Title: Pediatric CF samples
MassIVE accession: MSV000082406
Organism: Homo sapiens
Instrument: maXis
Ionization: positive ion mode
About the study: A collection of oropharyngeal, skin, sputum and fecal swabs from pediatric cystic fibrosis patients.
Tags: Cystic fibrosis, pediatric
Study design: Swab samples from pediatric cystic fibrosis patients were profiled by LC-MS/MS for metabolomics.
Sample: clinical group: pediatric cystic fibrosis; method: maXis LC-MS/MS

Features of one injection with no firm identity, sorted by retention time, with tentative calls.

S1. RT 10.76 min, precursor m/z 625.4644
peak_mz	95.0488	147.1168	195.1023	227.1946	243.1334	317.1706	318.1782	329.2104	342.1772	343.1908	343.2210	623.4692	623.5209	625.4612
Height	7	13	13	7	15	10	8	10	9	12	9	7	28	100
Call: Best ion formula, uncertain: C34H66NaO8+. A better scan would help confirm this.

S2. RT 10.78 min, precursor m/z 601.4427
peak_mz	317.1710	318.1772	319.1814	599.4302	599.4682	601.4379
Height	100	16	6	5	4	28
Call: Best ion formula, uncertain: C37H61O6+. A better scan would help confirm this. Some main peaks are unassigned, so the spectrum may be mixed.

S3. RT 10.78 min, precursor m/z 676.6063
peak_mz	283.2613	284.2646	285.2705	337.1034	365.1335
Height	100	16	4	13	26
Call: [M+NH4]+ of C39H78O7; probably CCCCCCCCCCCCCCCC(=O)OCCOCCOCCOCCOCCOCCCCCCCCCCCCC or a near isomer.
Possible structures for C39H78O7 [M+NH4]+ (probability): CCCCCCCCCCCCCCCC(=O)OCCOCCOCCOCCOCCOCCCCCCCCCCCCC: 72% | something else: 28%
Peak formulas, by exact mass: 283.2613: C18H35O2+

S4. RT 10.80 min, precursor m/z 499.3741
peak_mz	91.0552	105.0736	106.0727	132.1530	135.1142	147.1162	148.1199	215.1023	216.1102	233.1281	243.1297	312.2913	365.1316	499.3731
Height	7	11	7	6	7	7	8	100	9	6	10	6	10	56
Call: Best ion formula, uncertain: C30H52NaO4+. A better scan would help confirm this.

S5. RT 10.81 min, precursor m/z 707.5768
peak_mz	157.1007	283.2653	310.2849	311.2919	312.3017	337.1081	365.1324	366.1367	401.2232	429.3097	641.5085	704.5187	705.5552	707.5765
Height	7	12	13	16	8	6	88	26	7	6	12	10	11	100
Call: Low-mass fragments fit 157.1007 C12H13+. No confident formula. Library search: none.

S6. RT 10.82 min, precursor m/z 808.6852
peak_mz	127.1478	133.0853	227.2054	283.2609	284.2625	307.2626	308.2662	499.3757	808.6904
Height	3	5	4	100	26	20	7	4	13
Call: [M+NH4]+ of C45H90O10; probably CCCCCCCCCCCCCCCC(=O)OCCOCCOCCOCCOCCOCCOCCOCCOCCCCCCCCCCCCC or a near isomer.
Possible structures for C45H90O10 [M+NH4]+ (probability): CCCCCCCCCCCCCCCC(=O)OCCOCCOCCOCCOCCOCCOCCOCCOCCCCCCCCCCCCC: 71% | something else: 29%
Peak formulas, by exact mass: 283.2609: C18H35O2+ | 307.2626: C20H35O2+ | 808.6904: precursor

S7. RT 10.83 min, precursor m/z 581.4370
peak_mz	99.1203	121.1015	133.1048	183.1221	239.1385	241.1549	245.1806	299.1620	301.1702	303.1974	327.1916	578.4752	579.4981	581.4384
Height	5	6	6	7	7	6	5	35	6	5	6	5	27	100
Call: Best ion formula, uncertain: C32H62NaO7+. This ion alone may not settle the call.

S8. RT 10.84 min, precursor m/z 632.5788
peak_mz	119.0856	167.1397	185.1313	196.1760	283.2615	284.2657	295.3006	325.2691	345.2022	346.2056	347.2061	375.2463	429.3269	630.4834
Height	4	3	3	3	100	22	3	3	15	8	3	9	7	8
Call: Ion C37H78NO6+, likely [M+NH4]+ of C37H74O6; structure open. Likely class: Fatty Acyls. A better scan would help confirm this.
Possible structures for C37H74O6 [M+NH4]+ (probability): CCCCCCCCCCCCCCCC(=O)OCCOCCOCCOCCOCCCCCCCCCCCCC: 45% | something else: 55%
Peak formulas, by exact mass: 283.2615: C18H35O2+

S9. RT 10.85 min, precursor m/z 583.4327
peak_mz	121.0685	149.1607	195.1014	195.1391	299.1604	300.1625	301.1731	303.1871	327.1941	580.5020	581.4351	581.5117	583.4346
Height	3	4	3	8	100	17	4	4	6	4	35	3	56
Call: Best ion formula, uncertain: C37H59O5+. A better scan would help confirm this. Some main peaks are unassigned, so the spectrum may be mixed.

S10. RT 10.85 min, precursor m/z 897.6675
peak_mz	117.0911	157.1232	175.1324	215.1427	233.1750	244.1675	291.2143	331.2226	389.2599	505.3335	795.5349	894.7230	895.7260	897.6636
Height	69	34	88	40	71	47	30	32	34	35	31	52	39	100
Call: Low-mass fragments fit 117.0911 C6H13O2+. No confident formula. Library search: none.

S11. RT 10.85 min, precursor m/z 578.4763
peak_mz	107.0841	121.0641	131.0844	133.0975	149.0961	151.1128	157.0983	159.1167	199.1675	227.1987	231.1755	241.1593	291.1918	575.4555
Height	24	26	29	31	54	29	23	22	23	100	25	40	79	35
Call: Best ion formula, uncertain: C35H64NO5+.

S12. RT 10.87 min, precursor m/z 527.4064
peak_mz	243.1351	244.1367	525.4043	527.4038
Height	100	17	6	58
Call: Best ion formula, uncertain: C32H56NaO4+.
Peak formulas, by exact mass: 243.1351: C14H20NaO2+ | 527.4038: precursor

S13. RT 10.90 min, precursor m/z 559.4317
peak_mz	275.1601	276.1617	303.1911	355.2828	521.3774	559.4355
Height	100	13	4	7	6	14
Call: Best ion formula, uncertain: C33H60NaO5+.
Peak formulas, by exact mass: 275.1601: C15H24NaO3+ | 355.2828: C21H39O4+ | 559.4355: precursor

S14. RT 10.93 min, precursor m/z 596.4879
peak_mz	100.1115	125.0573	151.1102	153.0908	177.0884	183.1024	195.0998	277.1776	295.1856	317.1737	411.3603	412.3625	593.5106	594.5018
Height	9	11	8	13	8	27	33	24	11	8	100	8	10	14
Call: Best ion formula, uncertain: C35H66NO6+. A better scan would help confirm this. Some main peaks are unassigned, so the spectrum may be mixed.

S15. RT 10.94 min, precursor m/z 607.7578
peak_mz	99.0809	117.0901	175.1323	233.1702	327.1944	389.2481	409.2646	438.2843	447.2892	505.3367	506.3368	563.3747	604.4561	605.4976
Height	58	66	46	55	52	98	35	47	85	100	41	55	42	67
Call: Low-mass fragments fit 99.0809 C6H11O+. No confident formula. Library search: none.

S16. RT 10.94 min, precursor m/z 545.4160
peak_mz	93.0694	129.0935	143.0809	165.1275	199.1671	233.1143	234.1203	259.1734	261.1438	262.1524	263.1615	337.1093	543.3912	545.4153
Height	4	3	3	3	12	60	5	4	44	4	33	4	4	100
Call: Ion C32H58NaO5+, likely [M+Na]+ of C32H58O5; structure open. A better scan would help confirm this.
Peak formulas, by exact mass: 93.0694: C7H9+ | 165.1275: C11H17O+ | 233.1143: C12H18NaO3+ | 263.1615: C14H24NaO3+ | 545.4153: precursor

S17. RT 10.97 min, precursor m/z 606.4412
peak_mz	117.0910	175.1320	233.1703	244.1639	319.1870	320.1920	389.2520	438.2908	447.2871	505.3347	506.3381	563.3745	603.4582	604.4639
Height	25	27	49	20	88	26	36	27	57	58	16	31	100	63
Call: Low-mass fragments fit 117.0910 C6H13O2+. No confident formula. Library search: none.

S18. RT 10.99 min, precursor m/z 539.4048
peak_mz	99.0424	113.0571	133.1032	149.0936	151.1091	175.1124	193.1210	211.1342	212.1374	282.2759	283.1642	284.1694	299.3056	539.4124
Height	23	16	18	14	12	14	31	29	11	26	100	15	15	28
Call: No confident formula. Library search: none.

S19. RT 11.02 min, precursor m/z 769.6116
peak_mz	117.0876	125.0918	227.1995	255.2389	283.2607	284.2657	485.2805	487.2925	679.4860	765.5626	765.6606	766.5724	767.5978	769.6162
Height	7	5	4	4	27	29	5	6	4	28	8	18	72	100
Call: Best ion formula, uncertain: C43H86NaO9+. This ion alone may not settle the call.

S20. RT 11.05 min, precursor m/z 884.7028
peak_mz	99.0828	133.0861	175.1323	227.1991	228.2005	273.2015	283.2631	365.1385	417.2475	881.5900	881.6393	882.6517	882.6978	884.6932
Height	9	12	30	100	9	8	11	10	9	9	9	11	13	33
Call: Low-mass fragments fit 133.0861 C6H13O3+. No confident formula. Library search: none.

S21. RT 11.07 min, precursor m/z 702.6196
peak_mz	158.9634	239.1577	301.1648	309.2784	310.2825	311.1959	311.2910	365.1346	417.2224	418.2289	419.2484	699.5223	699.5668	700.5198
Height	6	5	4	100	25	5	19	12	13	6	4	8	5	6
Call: Best ion formula, uncertain: C41H84NO7+. This ion alone may not settle the call.
Peak formulas, by exact mass: 301.1648: C15H25O6+ | 309.2784: C20H37O2+

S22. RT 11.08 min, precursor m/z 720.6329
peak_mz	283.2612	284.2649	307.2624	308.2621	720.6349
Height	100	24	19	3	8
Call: Tentatively CCCCCCCCCCCCCCCC(=O)OCCOCCOCCOCCOCCOCCOCCCCCCCCCCCCC or a related isomer (C41H82O8, [M+NH4]+).
Possible structures for C41H82O8 [M+NH4]+ (probability): CCCCCCCCCCCCCCCC(=O)OCCOCCOCCOCCOCCOCCOCCCCCCCCCCCCC: 64% | something else: 36%
Peak formulas, by exact mass: 283.2612: C18H35O2+ | 307.2624: C20H35O2+ | 720.6349: precursor

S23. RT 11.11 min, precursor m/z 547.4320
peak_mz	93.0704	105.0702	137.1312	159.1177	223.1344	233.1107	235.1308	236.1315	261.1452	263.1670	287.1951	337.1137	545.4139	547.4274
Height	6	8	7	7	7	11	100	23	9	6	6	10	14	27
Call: Low-mass fragments fit 137.1312 C10H17+, 105.0702 C8H9+, 93.0704 C7H9+. No confident formula. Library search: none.

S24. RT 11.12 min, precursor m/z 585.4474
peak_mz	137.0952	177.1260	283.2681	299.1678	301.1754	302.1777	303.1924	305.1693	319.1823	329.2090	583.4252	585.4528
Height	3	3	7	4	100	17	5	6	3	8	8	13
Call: Best ion formula, uncertain: C37H61O5+. A better scan would help confirm this. Some main peaks are unassigned, so the spectrum may be mixed.

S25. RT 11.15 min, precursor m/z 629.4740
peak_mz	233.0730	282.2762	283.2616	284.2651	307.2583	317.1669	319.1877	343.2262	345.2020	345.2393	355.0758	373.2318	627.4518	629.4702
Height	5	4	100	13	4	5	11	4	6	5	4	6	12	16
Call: Best ion formula, uncertain: C37H66NaO6+. A better scan would help confirm this.
Peak formulas, by exact mass: 283.2616: C18H35O2+ | 307.2583: C18H36NaO2+ | 319.1877: C17H28NaO4+ | 343.2262: C22H31O3+ | 345.2020: C19H30NaO4+ | 345.2393: C20H34NaO3+ | 629.4702: precursor

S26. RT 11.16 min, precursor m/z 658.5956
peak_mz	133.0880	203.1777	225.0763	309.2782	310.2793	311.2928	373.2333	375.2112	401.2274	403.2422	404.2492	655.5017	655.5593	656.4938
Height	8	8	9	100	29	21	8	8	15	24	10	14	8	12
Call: Candidate ion formulas, none certain: C39H80NO6+ (score 0.28, explains 36%). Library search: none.

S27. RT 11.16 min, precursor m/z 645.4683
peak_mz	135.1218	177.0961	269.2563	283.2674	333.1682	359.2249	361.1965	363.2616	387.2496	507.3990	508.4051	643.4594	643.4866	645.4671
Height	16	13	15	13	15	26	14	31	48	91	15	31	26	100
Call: No confident formula. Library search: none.

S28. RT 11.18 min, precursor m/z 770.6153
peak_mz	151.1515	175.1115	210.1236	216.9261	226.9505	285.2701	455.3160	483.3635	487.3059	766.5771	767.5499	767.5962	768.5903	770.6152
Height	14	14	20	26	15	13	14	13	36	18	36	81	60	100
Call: No confident formula. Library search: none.

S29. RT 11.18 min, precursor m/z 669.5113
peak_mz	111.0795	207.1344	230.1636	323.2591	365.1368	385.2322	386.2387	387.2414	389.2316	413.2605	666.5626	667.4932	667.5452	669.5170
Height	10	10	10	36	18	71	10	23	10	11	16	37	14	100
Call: No confident formula. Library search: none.
